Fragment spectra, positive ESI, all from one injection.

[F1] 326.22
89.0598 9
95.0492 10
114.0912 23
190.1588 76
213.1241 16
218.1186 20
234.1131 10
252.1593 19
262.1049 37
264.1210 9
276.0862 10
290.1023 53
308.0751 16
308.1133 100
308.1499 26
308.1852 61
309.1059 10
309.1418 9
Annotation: Fragments with one fitting formula: 95.0492 C6H7O+, 89.0598 C4H9O2+. Observed at 2.6 min.

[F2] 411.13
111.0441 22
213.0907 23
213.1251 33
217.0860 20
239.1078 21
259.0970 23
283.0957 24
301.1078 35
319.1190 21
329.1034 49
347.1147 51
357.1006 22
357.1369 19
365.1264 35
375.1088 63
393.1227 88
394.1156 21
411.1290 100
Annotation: Fragments with one fitting formula: 111.0441 C6H7O2+. Observed at 2.8 min.

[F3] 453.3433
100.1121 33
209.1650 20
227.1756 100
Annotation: The ion at 227.1756 would be the monomer if this is a proton-bound dimer. Fragments with one fitting formula: 100.1121 C6H14N+. Observed at 3.0 min.

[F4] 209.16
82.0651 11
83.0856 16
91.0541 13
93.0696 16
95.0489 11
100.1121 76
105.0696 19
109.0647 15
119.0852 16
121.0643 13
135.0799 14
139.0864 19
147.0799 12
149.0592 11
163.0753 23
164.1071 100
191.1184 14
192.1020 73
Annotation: Unknown. Observed at 3.0 min.

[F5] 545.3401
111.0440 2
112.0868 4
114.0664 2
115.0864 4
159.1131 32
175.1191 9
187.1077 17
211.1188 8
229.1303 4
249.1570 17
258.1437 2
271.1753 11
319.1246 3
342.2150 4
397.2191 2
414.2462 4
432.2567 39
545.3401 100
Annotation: Fragments with one fitting formula: 159.1131 C7H15N2O2+, 115.0864 C5H11N2O+, 112.0868 C5H10N3+. Observed at 3.0 min.

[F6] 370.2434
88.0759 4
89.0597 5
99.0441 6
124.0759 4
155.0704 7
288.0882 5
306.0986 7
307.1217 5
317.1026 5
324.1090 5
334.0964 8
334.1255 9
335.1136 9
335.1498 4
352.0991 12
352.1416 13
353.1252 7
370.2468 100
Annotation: Fragments with one fitting formula: 155.0704 C8H11O3+, 124.0759 C7H10NO+, 99.0441 C5H7O2+, 89.0597 C4H9O2+, 88.0759 C4H10NO+. Observed at 3.0 min.

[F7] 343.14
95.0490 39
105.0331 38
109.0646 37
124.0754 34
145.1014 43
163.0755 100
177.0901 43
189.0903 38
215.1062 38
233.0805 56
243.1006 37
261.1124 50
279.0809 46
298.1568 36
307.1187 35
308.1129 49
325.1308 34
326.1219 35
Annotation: Fragments with one fitting formula: 145.1014 C11H13+. Observed at 3.0 min.

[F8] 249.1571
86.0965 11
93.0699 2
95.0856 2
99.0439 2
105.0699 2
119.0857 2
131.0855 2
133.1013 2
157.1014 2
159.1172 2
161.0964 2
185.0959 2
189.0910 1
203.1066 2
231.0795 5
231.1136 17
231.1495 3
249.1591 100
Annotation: Fragments with one fitting formula: 95.0856 C7H11+, 93.0699 C7H9+, 86.0965 C5H12N+. Observed at 3.0 min.

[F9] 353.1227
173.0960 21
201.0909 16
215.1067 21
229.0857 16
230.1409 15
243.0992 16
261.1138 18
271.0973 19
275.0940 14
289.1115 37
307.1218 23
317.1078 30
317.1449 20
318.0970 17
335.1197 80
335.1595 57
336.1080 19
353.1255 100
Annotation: Not annotated. Observed at 3.1 min.

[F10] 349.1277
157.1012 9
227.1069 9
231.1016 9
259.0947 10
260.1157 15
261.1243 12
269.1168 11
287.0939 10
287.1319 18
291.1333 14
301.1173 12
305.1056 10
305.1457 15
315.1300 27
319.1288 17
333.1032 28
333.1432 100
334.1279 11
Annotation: Fragments with one fitting formula: 157.1012 C12H13+. Observed at 3.2 min.

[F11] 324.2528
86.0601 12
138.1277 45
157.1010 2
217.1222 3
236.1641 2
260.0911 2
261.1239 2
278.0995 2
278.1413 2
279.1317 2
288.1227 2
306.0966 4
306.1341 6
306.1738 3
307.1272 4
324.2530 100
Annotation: Fragments with one fitting formula: 138.1277 C9H16N+, 86.0601 C4H8NO+. Observed at 3.2 min.

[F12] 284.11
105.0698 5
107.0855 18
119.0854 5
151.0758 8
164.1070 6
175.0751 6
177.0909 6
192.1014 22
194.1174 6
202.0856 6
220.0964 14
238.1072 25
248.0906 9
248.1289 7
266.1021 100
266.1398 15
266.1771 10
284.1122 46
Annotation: Fragments with one fitting formula: 107.0855 C8H11+. Observed at 3.2 min.

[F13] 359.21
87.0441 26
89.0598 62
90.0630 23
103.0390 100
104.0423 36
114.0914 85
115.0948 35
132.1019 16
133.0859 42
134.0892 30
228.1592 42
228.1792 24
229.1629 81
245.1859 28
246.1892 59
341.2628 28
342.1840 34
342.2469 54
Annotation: Fragments with one fitting formula: 133.0859 C6H13O3+, 114.0914 C6H12NO+, 103.0390 C4H7O3+, 89.0598 C4H9O2+, 87.0441 C4H7O2+. Observed at 3.4 min.

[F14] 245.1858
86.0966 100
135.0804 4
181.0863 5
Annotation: Fragments with one fitting formula: 86.0966 C5H12N+. Observed at 3.5 min.

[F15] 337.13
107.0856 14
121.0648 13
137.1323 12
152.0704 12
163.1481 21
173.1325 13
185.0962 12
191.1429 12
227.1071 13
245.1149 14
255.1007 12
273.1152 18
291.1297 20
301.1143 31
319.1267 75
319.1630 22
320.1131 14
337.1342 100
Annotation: Fragments with one fitting formula: 173.1325 C13H17+, 163.1481 C12H19+, 137.1323 C10H17+, 121.0648 C8H9O+, 107.0856 C8H11+. Observed at 3.5 min.

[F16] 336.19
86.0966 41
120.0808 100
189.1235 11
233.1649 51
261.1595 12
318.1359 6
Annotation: Fragments with one fitting formula: 120.0808 C8H10N+, 86.0966 C5H12N+. Observed at 3.5 min.

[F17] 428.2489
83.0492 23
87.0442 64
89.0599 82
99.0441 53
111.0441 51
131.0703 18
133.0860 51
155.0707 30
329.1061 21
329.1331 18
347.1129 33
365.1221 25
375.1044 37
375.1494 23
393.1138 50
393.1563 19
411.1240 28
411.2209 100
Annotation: Fragments with one fitting formula: 155.0707 C8H11O3+, 133.0860 C6H13O3+, 131.0703 C6H11O3+, 111.0441 C6H7O2+, 99.0441 C5H7O2+, 89.0599 C4H9O2+, 87.0442 C4H7O2+, 83.0492 C5H7O+. Observed at 3.6 min.

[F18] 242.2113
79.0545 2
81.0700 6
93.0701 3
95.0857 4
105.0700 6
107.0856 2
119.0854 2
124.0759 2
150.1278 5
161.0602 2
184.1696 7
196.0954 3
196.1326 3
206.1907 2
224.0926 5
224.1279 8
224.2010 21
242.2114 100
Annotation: Fragments with one fitting formula: 95.0857 C7H11+, 81.0700 C6H9+. Observed at 3.7 min.

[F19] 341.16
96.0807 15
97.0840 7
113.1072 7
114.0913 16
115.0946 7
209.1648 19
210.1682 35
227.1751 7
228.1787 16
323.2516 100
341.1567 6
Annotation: Fragments with one fitting formula: 113.1072 C6H13N2+, 96.0807 C6H10N+. Observed at 3.7 min.

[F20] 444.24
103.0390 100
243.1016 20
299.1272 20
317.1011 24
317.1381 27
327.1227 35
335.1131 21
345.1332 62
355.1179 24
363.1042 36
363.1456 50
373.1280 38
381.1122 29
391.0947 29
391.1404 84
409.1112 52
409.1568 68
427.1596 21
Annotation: Fragments with one fitting formula: 103.0390 C4H7O3+. Observed at 3.8 min.

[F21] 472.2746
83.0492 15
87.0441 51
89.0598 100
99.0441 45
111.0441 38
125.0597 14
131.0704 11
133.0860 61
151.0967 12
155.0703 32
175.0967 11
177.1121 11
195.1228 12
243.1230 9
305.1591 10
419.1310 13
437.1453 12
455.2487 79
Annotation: Fragments with one fitting formula: 155.0703 C8H11O3+, 133.0860 C6H13O3+, 131.0704 C6H11O3+, 125.0597 C7H9O2+, 111.0441 C6H7O2+, 99.0441 C5H7O2+, 89.0598 C4H9O2+, 87.0441 C4H7O2+, 83.0492 C5H7O+. Observed at 3.8 min.

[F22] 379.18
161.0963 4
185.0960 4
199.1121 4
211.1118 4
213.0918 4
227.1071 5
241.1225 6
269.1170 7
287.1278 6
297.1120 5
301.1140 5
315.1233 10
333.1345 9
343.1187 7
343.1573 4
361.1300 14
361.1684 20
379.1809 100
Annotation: Unknown. Observed at 4.0 min.

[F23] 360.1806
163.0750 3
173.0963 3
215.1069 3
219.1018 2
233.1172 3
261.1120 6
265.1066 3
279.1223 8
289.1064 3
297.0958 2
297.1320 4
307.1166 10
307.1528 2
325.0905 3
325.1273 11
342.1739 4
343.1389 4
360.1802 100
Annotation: No annotation. Observed at 4.0 min.

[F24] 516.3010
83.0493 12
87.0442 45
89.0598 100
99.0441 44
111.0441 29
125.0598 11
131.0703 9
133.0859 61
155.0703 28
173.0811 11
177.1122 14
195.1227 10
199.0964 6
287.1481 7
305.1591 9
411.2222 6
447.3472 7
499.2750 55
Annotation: Fragments with one fitting formula: 155.0703 C8H11O3+, 133.0859 C6H13O3+, 131.0703 C6H11O3+, 125.0598 C7H9O2+, 111.0441 C6H7O2+, 99.0441 C5H7O2+, 89.0598 C4H9O2+, 87.0442 C4H7O2+, 83.0493 C5H7O+. Observed at 4.1 min.

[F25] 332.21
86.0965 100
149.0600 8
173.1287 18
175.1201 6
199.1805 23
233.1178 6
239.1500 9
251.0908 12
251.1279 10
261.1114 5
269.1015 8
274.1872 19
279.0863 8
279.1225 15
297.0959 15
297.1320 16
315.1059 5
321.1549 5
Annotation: Fragments with one fitting formula: 173.1287 C8H17N2O2+, 86.0965 C5H12N+. Observed at 4.1 min.

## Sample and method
Source given for the study: environmental samples
Instrument: Q Exactive
Extract: PPL solid phase extraction
Material: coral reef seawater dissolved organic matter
Setting: coral reef
Title: Coral Reef DOM - HRAMP
